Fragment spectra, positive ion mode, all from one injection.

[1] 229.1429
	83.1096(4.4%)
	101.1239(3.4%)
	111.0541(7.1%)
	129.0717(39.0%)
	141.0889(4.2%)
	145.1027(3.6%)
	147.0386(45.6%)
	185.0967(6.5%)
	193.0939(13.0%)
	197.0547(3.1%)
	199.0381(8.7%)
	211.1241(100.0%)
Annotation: Ion formula C12H21O4+; adduct and structure open. A better scan would help confirm this. Much of the strong signal is not assigned to this ion. Retention 507 s.

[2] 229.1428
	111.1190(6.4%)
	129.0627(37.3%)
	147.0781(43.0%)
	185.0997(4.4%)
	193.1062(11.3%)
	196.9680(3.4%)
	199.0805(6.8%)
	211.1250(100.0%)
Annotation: Best ion formula, uncertain: C12H21O4+. A better scan would help confirm this. Much of the strong signal is not assigned to this ion. Retention 506 s.

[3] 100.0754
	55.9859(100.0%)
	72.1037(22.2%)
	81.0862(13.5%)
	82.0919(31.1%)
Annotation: Best ion formula, uncertain: C5H10NO+. Much of the strong signal is not assigned to this ion. Retention 508 s.

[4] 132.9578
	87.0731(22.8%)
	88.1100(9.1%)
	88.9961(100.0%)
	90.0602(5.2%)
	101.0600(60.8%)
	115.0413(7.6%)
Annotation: Reads as inorganic or metal-containing ion. A better scan would help confirm this. (p = 0.63). Retention 505 s.

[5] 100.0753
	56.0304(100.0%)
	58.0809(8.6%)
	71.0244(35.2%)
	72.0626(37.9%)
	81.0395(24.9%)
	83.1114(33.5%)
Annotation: Best ion formula, uncertain: C5H10NO+. Much of the strong signal is not assigned to this ion. Retention 506 s.

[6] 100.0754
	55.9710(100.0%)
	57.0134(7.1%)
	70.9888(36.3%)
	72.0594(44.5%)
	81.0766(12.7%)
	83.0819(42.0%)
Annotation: Best ion formula, uncertain: C5H10NO+. Much of the strong signal is not assigned to this ion. Retention 507 s.

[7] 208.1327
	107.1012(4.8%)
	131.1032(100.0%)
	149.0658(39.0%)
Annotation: Best ion formula, uncertain: C12H18NO2+. A better scan would help confirm this. Much of the strong signal is not assigned to this ion. Retention 507 s.

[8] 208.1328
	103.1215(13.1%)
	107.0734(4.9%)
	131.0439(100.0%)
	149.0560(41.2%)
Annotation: Best ion formula, uncertain: C12H18NO2+. Much of the strong signal is not assigned to this ion. Retention 508 s.

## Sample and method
Organism: Homo sapiens
Instrument: LTQ Orbitrap Velos (Thermo Scientific)
Material: maternal plasma
Study: MetaboLights MTBLS146 - GNPS Pregnancy-Induced Metabolic Phenotype Variations in Maternal Plasma
